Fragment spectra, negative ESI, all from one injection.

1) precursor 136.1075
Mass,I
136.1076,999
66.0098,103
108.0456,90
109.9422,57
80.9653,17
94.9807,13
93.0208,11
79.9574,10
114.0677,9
No confident match or formula. Elutes at 6.4 min. Collision energy 77.

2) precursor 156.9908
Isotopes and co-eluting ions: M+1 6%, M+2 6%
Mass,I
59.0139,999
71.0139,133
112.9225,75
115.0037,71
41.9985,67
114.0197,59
Precursor loses H3PO4 to 59.0139. By mass alone: 59.0139 C2H3O2-. Elutes at 6.4 min. Collision energy 77.

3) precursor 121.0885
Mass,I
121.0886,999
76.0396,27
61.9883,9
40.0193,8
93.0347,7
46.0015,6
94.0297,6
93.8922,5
No confident match or formula. Elutes at 6.4 min. Collision energy 77.

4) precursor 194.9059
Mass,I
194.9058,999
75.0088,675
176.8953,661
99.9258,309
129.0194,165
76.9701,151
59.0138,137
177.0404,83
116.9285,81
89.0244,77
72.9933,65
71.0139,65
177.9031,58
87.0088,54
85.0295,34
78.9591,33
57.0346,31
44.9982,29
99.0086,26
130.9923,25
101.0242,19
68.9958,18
Reads as inorganic or metal-containing ion. A better scan would help confirm this. Estimated probability 0.78. The spectrum may be mixed. Elutes at 6.4 min. Collision energy 77.

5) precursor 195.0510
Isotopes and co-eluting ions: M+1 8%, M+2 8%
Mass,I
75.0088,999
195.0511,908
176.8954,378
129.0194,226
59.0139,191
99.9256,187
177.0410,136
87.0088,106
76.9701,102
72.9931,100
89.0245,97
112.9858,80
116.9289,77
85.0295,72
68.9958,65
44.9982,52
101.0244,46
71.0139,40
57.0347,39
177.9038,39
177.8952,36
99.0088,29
Likely Gluconic acid, O=C(O)C(O)C(O)C(O)C(O)CO or a close isomer (C6H12O7, [M-H]-). Class: Organooxygen compounds. Estimated probability 0.88. Elutes at 6.4 min. Collision energy 77.
Ranked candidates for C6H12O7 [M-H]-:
- Gluconic acid, O=C(O)C(O)C(O)C(O)C(O)CO 0.88
- other 0.12
Peaks:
- 44.9982 CHO2- loss of C5H10O5
- 59.0139 C2H3O2- loss of C4H8O5
- 71.0139 C3H3O2- loss of C3H8O5
- 72.9931 C2HO3- loss of C4H10O4
- 75.0088 C2H3O3- loss of C4H8O4
- 85.0295 C4H5O2- loss of C2H6O5
- 87.0088 C3H3O3- loss of C3H8O4
- 89.0245 C3H5O3- loss of C3H6O4
- 101.0244 C4H5O3- loss of C2H6O4
- 129.0194 C5H5O4- loss of CH6O3
- 177.0410 C6H9O6- loss of H2O
- 195.0511 precursor

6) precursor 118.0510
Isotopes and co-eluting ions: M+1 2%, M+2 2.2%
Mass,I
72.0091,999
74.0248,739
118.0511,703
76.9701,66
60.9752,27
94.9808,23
Tentatively threonine, CC(O)C(N)C(=O)O (C4H9NO3, [M-H]-). Estimated probability 0.60. Elutes at 6.4 min. Collision energy 77.
Ranked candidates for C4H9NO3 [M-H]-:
- threonine, CC(O)C(N)C(=O)O 0.60
- 2,3-dihydroxybutanamide, CC(O)C(O)C(N)=O 0.16
- other 0.24
Peaks:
- 72.0091 C2H2NO2- loss of C2H6O
- 74.0248 C2H4NO2- loss of C2H4O
- 118.0511 precursor

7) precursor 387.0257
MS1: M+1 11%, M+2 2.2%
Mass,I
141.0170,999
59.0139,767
Probably not a sample metabolite as such: salt cluster ion, C10H15O10Na4-. Estimated probability 0.86. Elutes at 6.5 min. Collision energy 77.

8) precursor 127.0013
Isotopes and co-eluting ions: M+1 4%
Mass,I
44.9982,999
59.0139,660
Probably not a sample metabolite as such: salt cluster ion, C3H4O4Na-. Estimated probability 0.97. Elutes at 6.5 min. Collision energy 77.

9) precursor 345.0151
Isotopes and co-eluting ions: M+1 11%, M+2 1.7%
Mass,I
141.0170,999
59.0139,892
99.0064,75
Probably not a sample metabolite as such: salt cluster ion, C8H13O9Na4-. Estimated probability 0.91. Elutes at 6.5 min. Collision energy 77.

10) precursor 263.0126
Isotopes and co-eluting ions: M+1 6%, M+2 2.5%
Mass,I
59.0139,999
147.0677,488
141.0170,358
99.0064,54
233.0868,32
Probably not a sample metabolite as such: salt cluster ion, C6H10O7Na3-. Estimated probability 0.97. Elutes at 6.5 min. Collision energy 77.

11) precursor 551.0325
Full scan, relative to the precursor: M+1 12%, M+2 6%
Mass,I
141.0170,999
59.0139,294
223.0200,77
Probably not a sample metabolite as such: salt cluster ion, C14H21O14Na6-. Estimated probability 0.94. Elutes at 6.5 min. Collision energy 77.

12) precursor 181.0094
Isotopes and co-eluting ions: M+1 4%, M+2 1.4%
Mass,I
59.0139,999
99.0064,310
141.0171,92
Probably not a sample metabolite as such: salt cluster ion, C4H7O5Na2-. Estimated probability 0.97. Elutes at 6.5 min. Collision energy 77.

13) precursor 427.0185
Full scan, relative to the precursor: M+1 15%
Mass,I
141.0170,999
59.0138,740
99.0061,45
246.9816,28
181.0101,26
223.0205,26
Probably not a sample metabolite as such: salt cluster ion, C10H16O11Na5-. Estimated probability 0.88. Elutes at 6.5 min. Collision energy 77.

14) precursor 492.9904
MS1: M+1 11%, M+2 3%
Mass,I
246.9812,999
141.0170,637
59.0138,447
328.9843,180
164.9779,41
Reads as inorganic or metal-containing ion. Estimated probability 0.80. Elutes at 6.5 min. Collision energy 77.

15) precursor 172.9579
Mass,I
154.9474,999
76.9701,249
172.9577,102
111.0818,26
Ranked ion formulas (unconfirmed): C5H2ClN2OS- 0.42. Precursor loses H2O to 154.9474. Elutes at 6.5 min. Collision energy 77.

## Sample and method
Source: Mus musculus
Instrument: Thermo orbitrap exploris 240
Material: differentiated brown adipocytes
Treatment: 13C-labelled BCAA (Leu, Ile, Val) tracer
Time: 6 h
Genotype: control (empty vector)
This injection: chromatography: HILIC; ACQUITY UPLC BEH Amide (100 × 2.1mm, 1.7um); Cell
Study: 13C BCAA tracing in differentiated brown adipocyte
